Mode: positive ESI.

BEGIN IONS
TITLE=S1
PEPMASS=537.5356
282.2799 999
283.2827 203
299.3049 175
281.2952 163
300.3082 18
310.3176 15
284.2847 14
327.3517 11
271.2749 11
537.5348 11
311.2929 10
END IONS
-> [M+H]+ of C34H68N2O2; a weak lead is N-[2-(hexadecanoylamino)ethyl]hexadecanamide, CCCCCCCCCCCCCCCC(=O)NCCNC(=O)CCCCCCCCCCCCCCC or something close to it. Likely class: Fatty Acyls. RT 10.4 min.
Annotated peaks: 281.2952 C18H37N2+; 282.2799 C18H36NO+; 299.3049 C18H39N2O+; 537.5348 precursor
Chance of each structure for C34H68N2O2 [M+H]+: 0.68 N-[2-(hexadecanoylamino)ethyl]hexadecanamide, CCCCCCCCCCCCCCCC(=O)NCCNC(=O)CCCCCCCCCCCCCCC; 0.32 something else

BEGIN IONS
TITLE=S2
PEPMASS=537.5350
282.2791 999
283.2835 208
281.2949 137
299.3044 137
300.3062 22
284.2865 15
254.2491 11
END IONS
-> [M+H]+ of C34H68N2O2; a weak lead is N-[2-(hexadecanoylamino)ethyl]hexadecanamide, CCCCCCCCCCCCCCCC(=O)NCCNC(=O)CCCCCCCCCCCCCCC or something close to it. Likely class: Fatty Acyls. RT 10.4 min.
Annotated peaks: 281.2949 C18H37N2+; 282.2791 C18H36NO+; 299.3044 C18H39N2O+
Chance of each structure for C34H68N2O2 [M+H]+: 0.68 N-[2-(hexadecanoylamino)ethyl]hexadecanamide, CCCCCCCCCCCCCCCC(=O)NCCNC(=O)CCCCCCCCCCCCCCC; 0.32 something else

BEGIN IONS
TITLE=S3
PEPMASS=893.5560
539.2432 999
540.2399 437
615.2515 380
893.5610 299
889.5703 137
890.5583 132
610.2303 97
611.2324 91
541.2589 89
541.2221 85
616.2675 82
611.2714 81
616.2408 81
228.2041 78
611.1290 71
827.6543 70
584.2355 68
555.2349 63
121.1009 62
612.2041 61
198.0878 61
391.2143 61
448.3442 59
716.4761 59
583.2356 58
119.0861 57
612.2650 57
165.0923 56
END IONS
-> By mass alone: 119.0861 C9H11+. RT 10.4 min.

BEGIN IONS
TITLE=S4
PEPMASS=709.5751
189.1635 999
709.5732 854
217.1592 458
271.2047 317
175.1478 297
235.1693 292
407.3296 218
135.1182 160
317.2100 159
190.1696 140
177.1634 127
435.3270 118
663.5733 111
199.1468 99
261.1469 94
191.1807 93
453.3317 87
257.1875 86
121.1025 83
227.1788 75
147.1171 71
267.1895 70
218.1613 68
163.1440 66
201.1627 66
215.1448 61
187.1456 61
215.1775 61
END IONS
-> [M+H]+ of C46H76O5; a weak lead is CCCCCCCCCCCCCCCC(=O)OC1CCC2(C)C(CCC3(C)C2C(=O)C=C2C4CC(C)(C(=O)O)CCC4(C)CCC23C)C1(C)C or something close to it. RT 10.4 min.
Annotated peaks: 175.1478 C13H19+; 177.1634 C13H21+; 189.1635 C14H21+; 201.1627 C15H21+; 217.1592 C15H21O+; 227.1788 C17H23+; 235.1693 C15H23O2+; 261.1469 C16H21O3+; 271.2047 C19H27O+; 317.2100 C20H29O3+; 407.3296 C29H43O+; 435.3270 C30H43O2+; 663.5733 C45H75O3+ (loss of CH2O2); 709.5732 precursor
Chance of each structure for C46H76O5 [M+H]+: 0.33 CCCCCCCCCCCCCCCC(=O)OC1CCC2(C)C(CCC3(C)C2C(=O)C=C2C4CC(C)(C(=O)O)CCC4(C)CCC23C)C1(C)C; 0.03 CCCCCCCCCCCCCCCC(=O)OC1CCC2(C)C(CCC3(C)C2C(=O)C=C2C4CC(C)(C)CCC4(C(=O)O)CCC23C)C1(C)C (in silico); 0.64 something else

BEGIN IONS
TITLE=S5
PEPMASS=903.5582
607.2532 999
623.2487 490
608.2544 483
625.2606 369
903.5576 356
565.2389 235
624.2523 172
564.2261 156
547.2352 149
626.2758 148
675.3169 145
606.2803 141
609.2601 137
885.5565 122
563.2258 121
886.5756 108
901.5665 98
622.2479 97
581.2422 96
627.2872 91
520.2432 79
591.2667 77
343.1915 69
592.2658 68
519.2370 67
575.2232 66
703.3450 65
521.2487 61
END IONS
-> Likely formula C55H74N4O7 ([M+H]+, ion C55H75N4O7+). A better scan would help confirm this. RT 10.5 min.
Annotated peaks: 520.2432 C29H34N3O6+; 547.2352 C33H31N4O4+; 563.2258 C33H31N4O5+; 564.2261 C34H32N2O6+•; 592.2658 C37H38NO6+; 606.2803 C36H38N4O5+•; 607.2532 C35H35N4O6+; 623.2487 C35H35N4O7+; 626.2758 C35H38N4O7+•; 675.3169 C40H43N4O6+; 703.3450 C42H47N4O6+; 903.5576 precursor

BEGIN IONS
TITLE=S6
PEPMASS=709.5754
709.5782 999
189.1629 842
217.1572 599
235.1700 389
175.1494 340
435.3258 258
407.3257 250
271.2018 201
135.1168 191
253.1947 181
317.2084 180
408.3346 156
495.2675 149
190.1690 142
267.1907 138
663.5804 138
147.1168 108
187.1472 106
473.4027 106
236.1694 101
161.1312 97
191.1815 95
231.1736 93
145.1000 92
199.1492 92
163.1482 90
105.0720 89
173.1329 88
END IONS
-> Likely formula C46H76O5 ([M+H]+, ion C46H77O5+). RT 10.5 min.

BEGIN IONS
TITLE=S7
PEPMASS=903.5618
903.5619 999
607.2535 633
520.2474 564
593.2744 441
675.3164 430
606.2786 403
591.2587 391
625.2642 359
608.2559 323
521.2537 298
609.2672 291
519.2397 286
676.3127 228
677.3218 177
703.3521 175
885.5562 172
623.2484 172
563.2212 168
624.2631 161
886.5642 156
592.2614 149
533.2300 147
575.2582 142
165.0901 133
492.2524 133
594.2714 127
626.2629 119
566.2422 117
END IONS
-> Likely formula C55H74N4O7 ([M+H]+, ion C55H75N4O7+). RT 10.5 min.
Annotated peaks: 165.0901 C10H13O2+; 492.2524 C33H34NO3+; 520.2474 C34H34NO4+; 566.2422 C34H34N2O6+•; 591.2587 C35H35N4O5+; 593.2744 C35H37N4O5+; 594.2714 C36H38N2O6+•; 607.2535 C35H35N4O6+; 609.2672 C35H37N4O6+; 623.2484 C35H35N4O7+; 625.2642 C35H37N4O7+; 675.3164 C40H43N4O6+; 676.3127 C41H44N2O7+•; 677.3218 C41H45N2O7+; 703.3521 C42H47N4O6+; 885.5562 C55H73N4O6+ (loss of H2O); 886.5642 C55H74N4O6+•

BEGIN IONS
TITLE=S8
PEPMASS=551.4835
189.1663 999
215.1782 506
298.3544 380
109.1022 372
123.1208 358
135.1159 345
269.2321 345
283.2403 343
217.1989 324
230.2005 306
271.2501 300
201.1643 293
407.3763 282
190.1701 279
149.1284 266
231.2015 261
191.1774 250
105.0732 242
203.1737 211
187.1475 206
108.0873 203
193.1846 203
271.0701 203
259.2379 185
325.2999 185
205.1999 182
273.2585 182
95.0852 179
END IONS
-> By mass alone: 149.1284 C6H17N2O2+, 95.0852 C7H11+. RT 10.5 min.

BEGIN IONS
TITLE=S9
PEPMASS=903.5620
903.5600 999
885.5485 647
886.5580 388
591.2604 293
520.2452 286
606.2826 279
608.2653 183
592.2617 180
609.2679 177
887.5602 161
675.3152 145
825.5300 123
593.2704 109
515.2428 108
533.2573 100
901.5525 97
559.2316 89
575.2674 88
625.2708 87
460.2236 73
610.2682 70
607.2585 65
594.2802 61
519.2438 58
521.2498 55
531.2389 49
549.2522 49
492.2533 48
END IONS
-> Likely formula C55H74N4O7 ([M+H]+, ion C55H75N4O7+). Likely class: Tetrapyrroles and derivatives. RT 10.5 min.
Annotated peaks: 460.2236 C27H30N3O4+; 492.2533 C33H34NO3+; 533.2573 C35H35NO4+•; 559.2316 C34H31N4O4+; 575.2674 C35H35N4O4+; 591.2604 C35H35N4O5+; 606.2826 C38H40NO6+; 608.2653 C37H38NO7+; 609.2679 C35H37N4O6+; 610.2682 C36H38N2O7+•; 675.3152 C40H43N4O6+; 825.5300 C53H69N4O4+ (loss of C2H6O3); 885.5485 C55H73N4O6+ (loss of H2O); 886.5580 C55H74N4O6+•; 903.5600 precursor

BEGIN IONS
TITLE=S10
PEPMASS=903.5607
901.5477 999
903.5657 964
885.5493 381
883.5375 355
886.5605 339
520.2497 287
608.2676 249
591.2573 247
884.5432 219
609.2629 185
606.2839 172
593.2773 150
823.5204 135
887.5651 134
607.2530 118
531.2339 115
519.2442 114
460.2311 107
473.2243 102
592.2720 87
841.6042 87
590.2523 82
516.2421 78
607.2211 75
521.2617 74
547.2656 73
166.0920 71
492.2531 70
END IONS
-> Likely formula C55H74N4O7 ([M+H]+, ion C55H75N4O7+). A better scan would help confirm this. RT 10.6 min.
Annotated peaks: 492.2531 C33H34NO3+; 520.2497 C34H34NO4+; 521.2617 C30H37N2O6+; 531.2339 C30H33N3O6+•; 590.2523 C37H36NO6+; 591.2573 C35H35N4O5+; 593.2773 C35H37N4O5+; 606.2839 C38H40NO6+; 607.2211 C34H31N4O7+; 607.2530 C35H35N4O6+; 884.5432 C55H72N4O6+•; 885.5493 C55H73N4O6+ (loss of H2O); 886.5605 C55H74N4O6+•; 903.5657 precursor

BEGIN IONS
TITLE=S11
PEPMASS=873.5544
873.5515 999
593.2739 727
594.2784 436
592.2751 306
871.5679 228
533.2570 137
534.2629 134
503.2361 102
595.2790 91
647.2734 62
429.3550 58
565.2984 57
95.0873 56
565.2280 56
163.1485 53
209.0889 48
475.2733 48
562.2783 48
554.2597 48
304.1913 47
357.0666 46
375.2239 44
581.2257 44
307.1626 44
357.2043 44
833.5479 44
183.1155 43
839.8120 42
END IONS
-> Likely siloxane background ion. A better scan would help confirm this. RT 10.6 min.

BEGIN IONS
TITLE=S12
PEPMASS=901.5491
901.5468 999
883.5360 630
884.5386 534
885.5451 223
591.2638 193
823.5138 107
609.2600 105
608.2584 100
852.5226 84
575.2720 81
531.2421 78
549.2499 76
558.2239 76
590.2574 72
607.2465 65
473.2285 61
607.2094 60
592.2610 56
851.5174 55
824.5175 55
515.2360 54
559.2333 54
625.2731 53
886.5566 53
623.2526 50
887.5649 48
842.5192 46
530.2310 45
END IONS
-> Ion formula probably C55H73N4O7+. A better scan would help confirm this. RT 10.6 min.
Annotated peaks: 473.2285 C25H33N2O7+; 530.2310 C35H32NO4+; 531.2421 C35H33NO4+•; 549.2499 C33H33N4O4+; 558.2239 C31H32N3O7+; 559.2333 C34H31N4O4+; 575.2720 C33H39N2O7+; 591.2638 C37H37NO6+•; 607.2465 C36H35N2O7+; 609.2600 C36H37N2O7+; 623.2526 C35H35N4O7+; 823.5138 C53H67N4O4+ (loss of C2H6O3); 824.5175 C50H70N3O7+ (loss of C5H3N); 883.5360 C55H71N4O6+ (loss of H2O); 901.5468 precursor

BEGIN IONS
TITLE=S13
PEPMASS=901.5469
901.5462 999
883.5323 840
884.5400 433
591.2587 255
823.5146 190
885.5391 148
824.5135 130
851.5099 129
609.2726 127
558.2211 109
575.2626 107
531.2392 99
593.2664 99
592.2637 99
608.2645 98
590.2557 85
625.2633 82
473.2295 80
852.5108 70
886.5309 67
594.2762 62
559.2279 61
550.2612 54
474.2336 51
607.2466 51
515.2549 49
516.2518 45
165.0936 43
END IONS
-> Ion formula probably C55H73N4O7+. A better scan would help confirm this. RT 10.6 min.
Annotated peaks: 516.2518 C35H34NO3+; 558.2211 C31H32N3O7+; 590.2557 C37H36NO6+; 591.2587 C35H35N4O5+; 593.2664 C36H37N2O6+; 608.2645 C37H38NO7+; 609.2726 C35H37N4O6+; 625.2633 C35H37N4O7+; 823.5146 C53H67N4O4+ (loss of C2H6O3); 824.5135 C54H68N2O5+•; 851.5099 C54H67N4O5+ (loss of CH6O2); 883.5323 C55H71N4O6+ (loss of H2O); 884.5400 C55H72N4O6+•; 901.5462 precursor

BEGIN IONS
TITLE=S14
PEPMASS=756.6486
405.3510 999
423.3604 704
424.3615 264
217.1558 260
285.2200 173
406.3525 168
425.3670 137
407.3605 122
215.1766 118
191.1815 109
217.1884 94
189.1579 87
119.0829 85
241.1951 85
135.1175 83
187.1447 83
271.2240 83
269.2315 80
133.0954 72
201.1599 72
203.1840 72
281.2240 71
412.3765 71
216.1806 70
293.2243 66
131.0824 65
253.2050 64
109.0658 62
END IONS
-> Likely formula C48H82O5 ([M+NH4]+, ion C48H86NO5+). RT 10.6 min.
Annotated peaks: 241.1951 C18H25+; 285.2200 C20H29O+; 405.3510 C30H45+; 412.3765 C25H50NO3+; 423.3604 C30H47O+

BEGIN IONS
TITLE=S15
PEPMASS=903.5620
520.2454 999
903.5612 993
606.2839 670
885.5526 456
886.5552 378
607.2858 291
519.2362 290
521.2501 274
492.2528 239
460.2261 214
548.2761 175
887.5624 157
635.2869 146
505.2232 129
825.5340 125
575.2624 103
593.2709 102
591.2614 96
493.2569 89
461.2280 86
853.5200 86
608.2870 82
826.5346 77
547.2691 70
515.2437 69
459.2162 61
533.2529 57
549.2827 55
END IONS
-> Likely formula C55H74N4O7 ([M+H]+, ion C55H75N4O7+). A better scan would help confirm this. RT 10.7 min.
Annotated peaks: 460.2261 C32H30NO2+; 492.2528 C33H34NO3+; 548.2761 C31H38N3O6+; 591.2614 C35H35N4O5+; 606.2839 C38H40NO6+; 635.2869 C37H39N4O6+; 825.5340 C53H69N4O4+ (loss of C2H6O3); 826.5346 C50H72N3O7+ (loss of C5H3N); 885.5526 C55H73N4O6+ (loss of H2O); 886.5552 C55H74N4O6+•; 903.5612 precursor

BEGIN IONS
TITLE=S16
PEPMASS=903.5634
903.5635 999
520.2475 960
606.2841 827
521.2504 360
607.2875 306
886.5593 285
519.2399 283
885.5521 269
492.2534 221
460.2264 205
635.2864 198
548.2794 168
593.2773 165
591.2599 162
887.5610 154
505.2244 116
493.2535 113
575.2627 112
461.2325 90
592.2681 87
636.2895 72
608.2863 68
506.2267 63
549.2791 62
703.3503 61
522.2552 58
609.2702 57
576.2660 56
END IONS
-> Likely formula C55H74N4O7 ([M+H]+, ion C55H75N4O7+). A better scan would help confirm this. RT 10.7 min.
Annotated peaks: 460.2264 C32H30NO2+; 492.2534 C33H34NO3+; 493.2535 C37H33O+; 505.2244 C31H29N4O3+; 506.2267 C28H32N3O6+; 520.2475 C34H34NO4+; 548.2794 C36H38NO4+; 575.2627 C35H35N4O4+; 591.2599 C35H35N4O5+; 592.2681 C37H38NO6+; 593.2773 C35H37N4O5+; 606.2841 C38H40NO6+; 609.2702 C35H37N4O6+; 635.2864 C37H39N4O6+; 703.3503 C42H47N4O6+; 885.5521 C55H73N4O6+ (loss of H2O); 886.5593 C55H74N4O6+•; 903.5635 precursor

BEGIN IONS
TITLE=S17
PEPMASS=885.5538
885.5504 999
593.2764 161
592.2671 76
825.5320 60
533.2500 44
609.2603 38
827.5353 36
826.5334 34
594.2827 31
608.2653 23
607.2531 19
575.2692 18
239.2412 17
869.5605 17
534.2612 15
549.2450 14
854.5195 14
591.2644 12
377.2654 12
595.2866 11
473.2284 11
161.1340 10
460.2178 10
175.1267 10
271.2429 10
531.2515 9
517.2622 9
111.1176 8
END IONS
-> Likely formula C55H72N4O6 ([M+H]+, ion C55H73N4O6+). Likely class: Tetrapyrroles and derivatives. A better scan would help confirm this. RT 10.8 min.
Annotated peaks: 111.1176 C8H15+; 271.2429 C20H31+; 377.2654 C18H37N2O6+; 473.2284 C37H29+; 531.2515 C36H35O4+; 533.2500 C30H35N3O6+•; 592.2671 C37H38NO6+; 593.2764 C35H37N4O5+; 607.2531 C35H35N4O6+; 608.2653 C35H36N4O6+•; 825.5320 C53H69N4O4+ (loss of C2H4O2); 827.5353 C54H71N2O5+ (loss of CH2N2O); 885.5504 precursor
Chance of each structure for C55H72N4O6 [M+H]+: 0.16 Pheophytin-b, C=Cc1c(C)c2cc3nc(c4c5[nH]c(cc6nc(cc1[nH]2)C(C=O)=C6CC)c(C)c5C(=O)C4C(=O)OC)C(CCC(=O)OCC=C(C)CCCC(C)CCCC(C)CCCC(C)C)C3C; 0.08 C=CC1=C(C)c2cc3[nH]c(c4c5nc(cc6[nH]c(cc1n2)c(C=O)c6CC)C(C)=C5C(=O)C4C(=O)OC)C(CCC(=O)OCC=C(C)CCCC(C)CCCC(C)CCCC(C)C)C3C; 0.03 CCC1=C(C)c2cc3[nH]c(cc4nc(c5c6[nH]c(cc1n2)c(C)c6C(O)=C5C(=O)OC)C(CCC(=O)OCC=C(C)CCCC(C)CCCC(C)CCCC(C)C)=C4C)c(C)c3C(C)=O; 0.03 CCC1=C(C)c2cc3[nH]c(cc4nc(c5c6[nH]c(cc1n2)c(C)c6C(=O)C=5C(=O)OC)C(CCC(=O)OCC=C(C)CCCC(C)CCCC(C)CCCC(C)C)=C4C)c(C)c3=C(C)O; 0.03 C=CC1=C(CO)c2cc3[nH]c(cc4nc(c5c6[nH]c(cc1n2)c(C)c6C(O)=C5C(=O)OC)C(CCC(=O)OCC=C(C)CCCC(C)CCCC(C)CCCC(C)C)C4C)c(C)c3C=C; 0.67 something else

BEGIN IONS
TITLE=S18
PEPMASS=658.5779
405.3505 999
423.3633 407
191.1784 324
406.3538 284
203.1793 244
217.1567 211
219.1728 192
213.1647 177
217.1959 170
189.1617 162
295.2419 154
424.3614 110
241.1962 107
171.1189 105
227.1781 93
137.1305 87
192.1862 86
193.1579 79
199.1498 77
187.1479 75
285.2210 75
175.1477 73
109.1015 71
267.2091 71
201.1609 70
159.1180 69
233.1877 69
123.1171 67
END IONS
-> By mass alone: 123.1171 C9H15+, 109.1015 C8H13+. RT 10.8 min.

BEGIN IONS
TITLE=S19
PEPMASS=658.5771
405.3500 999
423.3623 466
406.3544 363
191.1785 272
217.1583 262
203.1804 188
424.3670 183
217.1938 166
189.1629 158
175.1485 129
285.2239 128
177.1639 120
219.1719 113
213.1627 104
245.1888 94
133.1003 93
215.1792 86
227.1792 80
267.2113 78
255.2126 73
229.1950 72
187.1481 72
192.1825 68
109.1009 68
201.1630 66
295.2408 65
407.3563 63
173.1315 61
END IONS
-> Ion formula C42H76NO4+; adduct and structure open. Some main peaks are unassigned, so the spectrum may be mixed. RT 10.8 min.

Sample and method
Sample origin: Atta texana
Acquired on: maXis
Method: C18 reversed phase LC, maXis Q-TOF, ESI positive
Setting: fungus garden layer C
Extract: dichloromethane-methanol (2:1)
Material: fungus garden
Data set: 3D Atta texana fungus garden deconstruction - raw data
